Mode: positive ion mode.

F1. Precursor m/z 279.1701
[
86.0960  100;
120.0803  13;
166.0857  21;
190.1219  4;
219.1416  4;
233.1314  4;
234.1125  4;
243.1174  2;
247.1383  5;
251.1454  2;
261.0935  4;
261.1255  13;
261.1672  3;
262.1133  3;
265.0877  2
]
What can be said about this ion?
The ion is C15H23N2O3+. This scan alone may not settle the call. tR 3.6 min.
Chance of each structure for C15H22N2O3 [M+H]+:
H-Leu-Phe-OH, CC(C)CC(N)C(=O)NC(Cc1ccccc1)C(=O)O: 9%
H-Ile-Phe, CCC(C)C(N)C(=O)NC(Cc1ccccc1)C(=O)O: 6%
tolycaine, CCN(CC)CC(=O)Nc1c(C)cccc1C(=O)OC: 3%
none of these: 82%
Fragment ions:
m/z 86.0960 C5H12N+
m/z 120.0803 C8H10N+
m/z 166.0857 C9H12NO2+
m/z 190.1219 C12H16NO+ loss of C3H7NO2

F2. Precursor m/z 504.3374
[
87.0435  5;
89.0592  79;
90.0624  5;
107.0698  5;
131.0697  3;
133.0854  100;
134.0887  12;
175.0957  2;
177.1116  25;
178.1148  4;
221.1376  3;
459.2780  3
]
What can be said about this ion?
[M+NH4]+ of C22H46O11; best candidate, uncertain: CCOCCOCCOCCOCCOCCOCCOCCOCCOCCOCCO. Class: Organooxygen compounds. tR 3.7 min.
Chance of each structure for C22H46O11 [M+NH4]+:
CCOCCOCCOCCOCCOCCOCCOCCOCCOCCOCCO: 63%
OCCOCCOCCOCCOCCCCOCCOCCOCCOCCOCCO: 3%
none of these: 34%
Fragment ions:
m/z 87.0435 C4H7O2+
m/z 89.0592 C4H9O2+
m/z 107.0698 C4H11O3+
m/z 133.0854 C6H13O3+
m/z 177.1116 C8H17O4+

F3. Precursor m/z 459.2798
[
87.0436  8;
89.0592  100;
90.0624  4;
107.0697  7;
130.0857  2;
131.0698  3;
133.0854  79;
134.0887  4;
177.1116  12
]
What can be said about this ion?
[M+H]+ of C20H42O11; best candidate, uncertain: decaethylene glycol, OCCOCCOCCOCCOCCOCCOCCOCCOCCOCCO. Class: Organooxygen compounds. tR 3.7 min.
Chance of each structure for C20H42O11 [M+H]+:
decaethylene glycol, OCCOCCOCCOCCOCCOCCOCCOCCOCCOCCO: 70%
none of these: 30%
Fragment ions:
m/z 87.0436 C4H7O2+
m/z 89.0592 C4H9O2+
m/z 107.0697 C4H11O3+
m/z 133.0854 C6H13O3+
m/z 177.1116 C8H17O4+

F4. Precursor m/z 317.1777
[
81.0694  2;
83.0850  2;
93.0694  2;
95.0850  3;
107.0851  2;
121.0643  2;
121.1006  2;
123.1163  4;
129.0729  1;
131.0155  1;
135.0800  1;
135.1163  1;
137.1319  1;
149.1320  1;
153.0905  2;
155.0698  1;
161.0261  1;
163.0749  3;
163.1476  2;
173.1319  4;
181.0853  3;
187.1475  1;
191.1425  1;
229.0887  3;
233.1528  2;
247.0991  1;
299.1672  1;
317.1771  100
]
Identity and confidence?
Best ion formula, uncertain: C16H29O4S+. Another ion of the same compound would help confirm this. tR 3.8 min.
Fragment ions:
m/z 81.0694 C6H9+
m/z 83.0850 C6H11+
m/z 93.0694 C7H9+
m/z 95.0850 C7H11+
m/z 107.0851 C8H11+
m/z 121.0643 C8H9O+
m/z 121.1006 C9H13+
m/z 123.1163 C9H15+
m/z 129.0729 C7H13S+
m/z 131.0155 C5H7O2S+
m/z 135.0800 C9H11O+
m/z 135.1163 C10H15+
m/z 137.1319 C10H17+
m/z 149.1320 C11H17+
m/z 153.0905 C9H13O2+
m/z 155.0698 C8H11O3+
m/z 161.0261 C6H9O3S+
m/z 163.0749 C10H11O2+
m/z 163.1476 C12H19+
m/z 173.1319 C13H17+
m/z 181.0853 C10H13O3+
m/z 187.1475 C14H19+
m/z 191.1425 C13H19O+
m/z 229.0887 C11H17O3S+ loss of C5H12O
m/z 233.1528 C15H21O2+ loss of CH8O2S
m/z 247.0991 C11H19O4S+ loss of C5H10
m/z 299.1672 C16H27O3S+ loss of H2O
m/z 317.1771 precursor

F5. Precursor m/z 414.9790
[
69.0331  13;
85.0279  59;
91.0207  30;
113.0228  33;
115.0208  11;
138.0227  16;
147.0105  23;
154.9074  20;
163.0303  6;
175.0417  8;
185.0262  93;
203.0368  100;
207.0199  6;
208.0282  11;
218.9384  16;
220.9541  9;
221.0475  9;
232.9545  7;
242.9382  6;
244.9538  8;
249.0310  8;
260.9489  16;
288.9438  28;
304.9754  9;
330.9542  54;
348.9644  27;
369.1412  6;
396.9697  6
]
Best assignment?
Low-mass fragments fit 113.0228 C5H5O3+, 85.0279 C4H5O2+, 69.0331 C4H5O+. tR 3.8 min.

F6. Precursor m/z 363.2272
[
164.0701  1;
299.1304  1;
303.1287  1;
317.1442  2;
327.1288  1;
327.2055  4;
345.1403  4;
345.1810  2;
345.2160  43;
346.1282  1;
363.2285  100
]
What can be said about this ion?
Mass differences fit H2O to 345.2160. Candidate ion formulas, none certain: C20H31N2O4+ 0.94. If right, neutral C20H30N2O4, [M+H]+. If C20H31N2O4+: fragment formulas: 345.2160 C20H29N2O3+, 327.2055 C20H27N2O2+. tR 3.8 min.

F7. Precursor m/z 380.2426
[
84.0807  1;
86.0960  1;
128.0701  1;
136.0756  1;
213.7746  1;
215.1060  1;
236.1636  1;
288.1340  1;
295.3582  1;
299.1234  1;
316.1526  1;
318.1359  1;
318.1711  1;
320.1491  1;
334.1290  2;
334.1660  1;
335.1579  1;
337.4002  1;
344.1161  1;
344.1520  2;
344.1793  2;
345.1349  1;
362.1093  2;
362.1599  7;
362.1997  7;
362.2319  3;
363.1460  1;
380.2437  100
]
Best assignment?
Mass differences fit H2O to 362.2319. Low-mass fragments fit 136.0756 C8H10NO+, 128.0701 C6H10NO2+, 86.0960 C5H12N+, 84.0807 C5H10N+. tR 3.8 min.

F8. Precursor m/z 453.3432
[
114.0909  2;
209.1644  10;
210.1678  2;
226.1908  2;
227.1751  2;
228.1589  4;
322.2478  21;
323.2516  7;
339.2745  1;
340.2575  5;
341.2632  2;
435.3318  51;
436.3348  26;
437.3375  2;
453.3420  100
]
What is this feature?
[M+H]+ of C24H44N4O4; best candidate, uncertain: O=C1CCCCCNC(=O)CCCCCNC(=O)CCCCCNC(=O)CCCCCN1. Class: Lactams. tR 3.9 min.
Chance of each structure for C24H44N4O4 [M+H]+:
O=C1CCCCCNC(=O)CCCCCNC(=O)CCCCCNC(=O)CCCCCN1: 65%
none of these: 35%
Fragment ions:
m/z 114.0909 C6H12NO+
m/z 209.1644 C12H21N2O+
m/z 226.1908 C12H24N3O+
m/z 228.1589 C12H22NO3+
m/z 322.2478 C18H32N3O2+
m/z 340.2575 C18H34N3O3+
m/z 435.3318 C24H43N4O3+ loss of H2O
m/z 453.3420 precursor

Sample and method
Source given for the study: environmental samples
MS platform: LTQ Orbitrap Elite
Setting: surf zone
Material: seawater or river water
Method: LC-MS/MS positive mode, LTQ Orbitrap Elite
Extract: PPL solid-phase extraction
Latitude and longitude as deposited: 32.87 N, 117.26 W
Project: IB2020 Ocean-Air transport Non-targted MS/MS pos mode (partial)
